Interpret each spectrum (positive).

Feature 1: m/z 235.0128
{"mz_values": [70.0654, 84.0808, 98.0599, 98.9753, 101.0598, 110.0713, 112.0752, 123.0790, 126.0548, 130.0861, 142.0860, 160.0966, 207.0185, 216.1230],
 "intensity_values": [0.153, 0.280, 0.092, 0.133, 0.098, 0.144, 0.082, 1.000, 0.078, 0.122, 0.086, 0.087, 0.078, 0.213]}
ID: By mass alone: 98.0599 C5H8NO+, 70.0654 C4H8N+. No confident formula. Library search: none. Observed at 20 s.

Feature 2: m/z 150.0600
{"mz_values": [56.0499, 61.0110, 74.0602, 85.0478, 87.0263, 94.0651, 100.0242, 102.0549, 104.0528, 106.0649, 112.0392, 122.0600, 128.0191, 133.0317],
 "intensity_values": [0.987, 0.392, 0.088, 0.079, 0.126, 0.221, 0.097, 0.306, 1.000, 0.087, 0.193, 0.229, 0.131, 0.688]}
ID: By mass alone: 102.0549 C4H8NO2+, 74.0602 C3H8NO+, 56.0499 C3H6N+. No confident formula. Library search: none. Observed at 20 s.

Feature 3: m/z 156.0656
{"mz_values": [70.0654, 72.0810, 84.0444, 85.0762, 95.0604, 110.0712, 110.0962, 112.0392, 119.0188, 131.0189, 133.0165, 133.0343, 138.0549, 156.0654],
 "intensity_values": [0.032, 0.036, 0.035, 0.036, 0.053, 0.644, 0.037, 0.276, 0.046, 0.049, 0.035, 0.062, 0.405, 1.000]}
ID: The ion is C7H10NO3+. This scan alone may not settle the call. Observed at 20 s.
Assigned peaks: 156.0654 = C7H10NO3+ precursor; 138.0549 = C7H8NO2+ (loss of H2O); 112.0392 = C5H6NO2+ (loss of C2H4O); 84.0444 = C4H6NO+ (loss of C3H4O2); 72.0810 = C4H10N+ (loss of C3O3); 70.0654 = C4H8N+ (loss of C3H2O3)

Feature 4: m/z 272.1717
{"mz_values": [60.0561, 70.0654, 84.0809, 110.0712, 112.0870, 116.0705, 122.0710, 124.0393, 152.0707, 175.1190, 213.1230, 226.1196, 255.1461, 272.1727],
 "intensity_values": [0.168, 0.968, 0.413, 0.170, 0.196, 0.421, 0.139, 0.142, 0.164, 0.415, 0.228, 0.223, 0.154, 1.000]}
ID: Tentatively Prolylarginine, N=C(N)NCCCC(NC(=O)C1CCCN1)C(=O)O or a related isomer (C11H21N5O3, [M+H]+). Likely class: Carboxylic acids and derivatives. Observed at 19 s.
Chance of each structure for C11H21N5O3 [M+H]+: NC(N)=NCCCC(N)C(=O)N1CCCC1C(=O)O 10%; Prolylarginine, N=C(N)NCCCC(NC(=O)C1CCCN1)C(=O)O 4%; something else 86%
Assigned peaks: 272.1727 = C11H22N5O3+ precursor; 255.1461 = C11H19N4O3+ (loss of NH3); 226.1196 = C10H16N3O3+ (loss of CH6N2); 213.1230 = C10H17N2O3+ (loss of CH5N3); 175.1190 = C6H15N4O2+ (loss of C5H7NO); 152.0707 = C8H10NO2+ (loss of C3H12N4O); 124.0393 = C6H6NO2+ (loss of C5H16N4O); 122.0710 = C6H8N3+ (loss of C5H14N2O3); 116.0705 = C5H10NO2+ (loss of C6H12N4O); 112.0870 = C5H10N3+ (loss of C6H12N2O3); 110.0712 = C5H8N3+ (loss of C6H14N2O3); 84.0809 = C5H10N+ (loss of C6H12N4O3); 70.0654 = C4H8N+

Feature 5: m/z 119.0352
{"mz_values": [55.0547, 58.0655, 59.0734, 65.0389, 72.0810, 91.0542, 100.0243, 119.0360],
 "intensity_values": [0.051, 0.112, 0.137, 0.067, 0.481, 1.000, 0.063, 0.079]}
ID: The ion is C5H3N4+. This ion alone may not settle the call. Observed at 21 s.

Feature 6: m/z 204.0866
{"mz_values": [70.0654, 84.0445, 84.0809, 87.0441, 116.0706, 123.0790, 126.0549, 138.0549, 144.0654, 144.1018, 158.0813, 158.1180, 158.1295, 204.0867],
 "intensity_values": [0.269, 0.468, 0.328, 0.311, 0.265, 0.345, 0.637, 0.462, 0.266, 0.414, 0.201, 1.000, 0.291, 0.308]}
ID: The ion is C8H14NO5+. Observed at 22 s.
Assigned peaks: 204.0867 = C8H14NO5+ precursor; 158.0813 = C7H12NO3+ (loss of CH2O2); 144.0654 = C6H10NO3+ (loss of C2H4O2); 138.0549 = C7H8NO2+ (loss of CH6O3); 126.0549 = C6H8NO2+ (loss of C2H6O3); 116.0706 = C5H10NO2+ (loss of C3H4O3); 87.0441 = C4H7O2+ (loss of C4H7NO3); 84.0809 = C5H10N+ (loss of C3H4O5); 84.0445 = C4H6NO+ (loss of C4H8O4); 70.0654 = C4H8N+ (loss of C4H6O5)

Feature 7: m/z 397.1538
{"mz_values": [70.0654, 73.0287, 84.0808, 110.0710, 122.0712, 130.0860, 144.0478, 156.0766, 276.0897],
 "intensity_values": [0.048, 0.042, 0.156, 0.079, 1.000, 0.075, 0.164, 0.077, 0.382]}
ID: By mass alone: 156.0766 C6H10N3O2+, 122.0712 C6H8N3+, 110.0710 C5H8N3+, 84.0808 C5H10N+. Formula candidates: C17H25N4O5S+ (100% of fragment height). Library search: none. Observed at 20 s.

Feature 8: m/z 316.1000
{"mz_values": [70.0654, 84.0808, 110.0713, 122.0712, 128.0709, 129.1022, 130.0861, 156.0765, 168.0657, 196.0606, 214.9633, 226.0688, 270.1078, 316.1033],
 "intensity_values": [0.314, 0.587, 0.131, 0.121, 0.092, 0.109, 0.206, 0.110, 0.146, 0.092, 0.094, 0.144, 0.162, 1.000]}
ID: By mass alone: 156.0765 C6H10N3O2+, 130.0861 C6H12NO2+, 129.1022 C6H13N2O+, 128.0709 C6H10NO2+, 122.0712 C6H8N3+, 110.0713 C5H8N3+, 84.0808 C5H10N+, 70.0654 C4H8N+. No confident formula. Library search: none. Observed at 20 s.

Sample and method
Source: Mus musculus
Instrument: Q Exactive
Run details: time: post stress; method: C18 reverse phase, positive mode, Q Exactive; material: stool; treatment: MV; latitude and longitude as deposited: 42.06 N, 87.67 W; sleep: sleep deprivation; extract: methanol-water (1:1); strain: C57BL/6N
Study: ONR Primary - Stool
